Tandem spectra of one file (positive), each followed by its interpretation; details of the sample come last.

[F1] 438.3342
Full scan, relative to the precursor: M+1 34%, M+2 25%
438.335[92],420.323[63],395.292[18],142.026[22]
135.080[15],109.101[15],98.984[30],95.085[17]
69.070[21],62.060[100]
Losses from the precursor: H2O to 420.323. Fragments with one fitting formula: 109.101 C8H13+, 95.085 C7H11+, 69.070 C5H9+, 62.060 C2H8NO+. Formula candidates: C22H49NO5P+ 0.31; C24H44N3O4+ 0.19. Retention time: 6.8 min. Energy setting: 32.

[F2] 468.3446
468.341[26] <C23H51NO6P+ (precursor)>,450.334[15] <C23H49NO5P+ loss of H2O>,425.302[25] <C21H46O6P+ loss of C2H5N>,409.331[19]
325.310[15] <C21H41O2+>,109.101[18] <C8H13+>,85.028[100] <C4H5O2+>,83.085[15] <C6H11+>
69.070[18] <C5H9+>,62.060[36] <C2H8NO+>
Likely the lipid LPE O-18:0 (C23H50NO6P, [M+H]+). Estimated probability 0.80. The spectrum may be mixed. Retention time: 6.8 min. Energy setting: 32.

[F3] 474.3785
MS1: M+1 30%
325.273[61] <C20H37O3+>,239.237[19] <C16H31O+>,151.075[100] <C9H11O2+>,109.065[21] <C7H9O+>
95.085[21] <C7H11+>,87.044[58] <C4H7O2+>,83.049[25] <C5H7O+>,81.070[19] <C6H9+>
71.085[20] <C5H11+>,57.070[31] <C4H9+>
Likely formula C26H48O6 ([M+NH4]+, ion C26H52NO6+). Estimated probability 0.72. Retention time: 6.7 min. Energy setting: 32.

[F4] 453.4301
327.078[100],233.036[9],151.148[8] <C11H19+>,123.116[8]
109.101[20] <C8H13+>,95.085[10] <C7H11+>,85.101[12] <C6H13+>,71.085[30] <C5H11+>
69.070[11] <C5H9+>,57.070[23] <C4H9+>
Best ion formula, uncertain: C29H57O3+. This ion alone may not settle the call. Estimated probability 0.80. The spectrum may be mixed. Retention time: 6.7 min. Energy setting: 32.

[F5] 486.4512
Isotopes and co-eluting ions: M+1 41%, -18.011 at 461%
151.148[35] <C11H19+>,123.117[52],109.101[100] <C8H13+>,97.101[39] <C7H13+>
95.085[64] <C7H11+>,83.085[57] <C6H11+>,81.070[40] <C6H9+>,71.085[38] <C5H11+>
69.070[76] <C5H9+>,57.070[50] <C4H9+>
Best ion formula, uncertain: C29H60NO4+. This ion alone may not settle the call. Estimated probability 0.56. Retention time: 6.8 min. Energy setting: 32.

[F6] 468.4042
468.405[100] <C28H54NO4+ (precursor)>,425.302[9],409.331[17] <C25H45O4+ loss of C3H9N>,325.310[13] <C21H41O2+>
307.299[7] <C21H39O+>,87.044[6] <C4H7O2+>,85.028[86] <C4H5O2+>,75.044[6] <C3H7O2+>
69.070[7] <C5H9+>,62.060[16] <C2H8NO+>
Likely the lipid CAR 21:1 (C28H54NO4, [M]+). Estimated probability 0.73. The spectrum may be mixed. Retention time: 6.8 min. Energy setting: 32.

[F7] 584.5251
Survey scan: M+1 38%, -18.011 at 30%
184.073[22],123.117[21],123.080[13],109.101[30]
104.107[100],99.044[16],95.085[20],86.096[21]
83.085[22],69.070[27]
Formula candidates: C35H70NO5+ 0.85. If C35H70NO5+: fragments: 109.101 C8H13+, 99.044 C5H7O2+, 95.085 C7H11+, 83.085 C6H11+, 69.070 C5H9+. Retention time: 6.8 min. Energy setting: 32.

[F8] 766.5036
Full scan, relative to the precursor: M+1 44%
766.502[32] <C42H73NO9P+ (precursor)>,184.073[100] <C5H15NO4P+>,125.000[12] <C2H6O4P+>,104.107[2]
86.096[21] <C5H12N+>,71.073[2],60.081[4] <C3H10N+>
Tentatively the lipid PC 34:6;O (C42H72NO9P, [M+H]+). Estimated probability 0.67. Retention time: 6.8 min. Energy setting: 32.

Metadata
Species: Mus musculus
MS platform: Thermo Q Exactive HF hybrid Orbitrap
Medium: standard chow diet
Material: liver
Dataset: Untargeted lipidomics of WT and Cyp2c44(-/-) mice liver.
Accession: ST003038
